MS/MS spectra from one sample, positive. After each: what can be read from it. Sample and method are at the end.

{"spectrum_id": "F1", "precursor": 480.2391, "charge_state": "1+", "mz": [89.060, 99.044, 103.075, 107.086, 145.122, 149.060, 159.117, 217.159, 235.170, 353.211], "ab": [34, 4, 100, 7, 25, 5, 5, 6, 6, 8], "ann": ["", "C5H7O2+", "C5H11O2+", "C8H11+", "C8H17O2+", "C9H9O2+", "C12H15+", "C15H21O+", "C15H23O2+", "C23H29O3+"]}
Interpretation: Ion formula probably C28H34NO6+. Another ion of the same compound would help confirm this. RT 587 s.

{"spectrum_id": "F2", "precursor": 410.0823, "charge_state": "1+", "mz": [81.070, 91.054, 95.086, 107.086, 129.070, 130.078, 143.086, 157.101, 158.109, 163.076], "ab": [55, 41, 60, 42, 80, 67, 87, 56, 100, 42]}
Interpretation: Small ions: 157.101 C12H13+, 143.086 C11H11+, 129.070 C10H9+, 107.086 C8H11+, 95.086 C7H11+, 91.054 C7H7+, 81.070 C6H9+. Commonly read as 91.054 (benzyl or tropylium), though other structures fit. Candidate ion formulas, none certain: C19H21ClNO5S+ (score 0.09, explains 100%). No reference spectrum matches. RT 588 s.

{"spectrum_id": "F3", "precursor": 376.3059, "charge_state": "1+", "mz": [89.060, 95.086, 107.086, 109.101, 121.101, 133.086, 135.117, 151.097, 153.127, 191.179], "ab": [29, 37, 29, 24, 25, 15, 100, 52, 20, 31], "ann": ["", "C7H11+", "C8H11+", "C8H13+", "C9H13+", "", "C10H15+", "C6H15O4+", "C10H17O+", "C14H23+"]}
Interpretation: Likely formula C20H38O5 ([M+NH4]+, ion C20H42NO5+). RT 589 s.

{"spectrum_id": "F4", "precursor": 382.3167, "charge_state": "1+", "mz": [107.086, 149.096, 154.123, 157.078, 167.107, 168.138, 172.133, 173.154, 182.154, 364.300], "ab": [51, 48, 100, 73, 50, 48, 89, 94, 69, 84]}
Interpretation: Small ions: 173.154 C10H21O2+, 172.133 C9H18NO2+, 168.138 C10H18NO+, 167.107 C10H15O2+, 154.123 C9H16NO+, 149.096 C10H13O+, 107.086 C8H11+. No formula scored well. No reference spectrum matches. RT 589 s.

{"spectrum_id": "F5", "precursor": 257.0995, "mz": [105.033, 197.132, 199.112, 211.057, 211.149, 215.143, 225.073, 239.143, 240.097, 257.099], "ab": [4, 7, 5, 15, 4, 4, 10, 15, 100, 84], "ann": ["C7H5O+", "C15H17+", "C14H15O+", "C14H11S+", "", "", "C15H13S+", "", "C16H16S+•", "C16H17OS+ (precursor)"]}
Interpretation: Likely formula C16H16OS ([M+H]+, ion C16H17OS+). RT 589 s.
Candidates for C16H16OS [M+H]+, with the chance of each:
  3-ethyl-8-methyl-6H-benzo[c]thiochromene 5-oxide, CCc1ccc2c(c1)S(=O)Cc1cc(C)ccc1-2 4%
  2,9,9-trimethylthioxanthene 10-oxide, Cc1ccc2c(c1)C(C)(C)c1ccccc1S2=O 3%
  CCc1ccc2c(c1)S(=O)c1cc(CC)ccc1-2 (in silico) 3%
  other 90%

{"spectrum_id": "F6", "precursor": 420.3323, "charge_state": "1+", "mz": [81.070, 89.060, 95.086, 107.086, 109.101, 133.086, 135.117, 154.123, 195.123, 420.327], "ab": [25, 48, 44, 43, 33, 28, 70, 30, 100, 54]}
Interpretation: Candidate ion formulas, none certain: C22H46NO6+ (score 0.80, explains 96%). Under C22H46NO6+: fragments: 195.123 C8H19O5+, 154.123 C9H16NO+, 135.117 C10H15+, 109.101 C8H13+, 107.086 C8H11+, 95.086 C7H11+, 81.070 C6H9+. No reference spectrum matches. RT 590 s.

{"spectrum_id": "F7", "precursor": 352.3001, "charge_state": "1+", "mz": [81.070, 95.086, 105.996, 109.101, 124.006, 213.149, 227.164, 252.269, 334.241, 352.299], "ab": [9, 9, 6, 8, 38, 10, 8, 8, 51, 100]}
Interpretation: Small ions: 109.101 C8H13+, 95.086 C7H11+, 81.070 C6H9+. No formula scored well. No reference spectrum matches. RT 591 s.

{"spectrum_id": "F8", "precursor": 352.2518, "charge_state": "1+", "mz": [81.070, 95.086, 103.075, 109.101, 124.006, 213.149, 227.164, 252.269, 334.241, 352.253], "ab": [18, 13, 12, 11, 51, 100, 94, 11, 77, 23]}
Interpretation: Likely formula C17H37NO4S ([M+H]+, ion C17H38NO4S+). RT 592 s.

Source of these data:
Source given for the study: environmental samples
Acquired on: Q Exactive
Study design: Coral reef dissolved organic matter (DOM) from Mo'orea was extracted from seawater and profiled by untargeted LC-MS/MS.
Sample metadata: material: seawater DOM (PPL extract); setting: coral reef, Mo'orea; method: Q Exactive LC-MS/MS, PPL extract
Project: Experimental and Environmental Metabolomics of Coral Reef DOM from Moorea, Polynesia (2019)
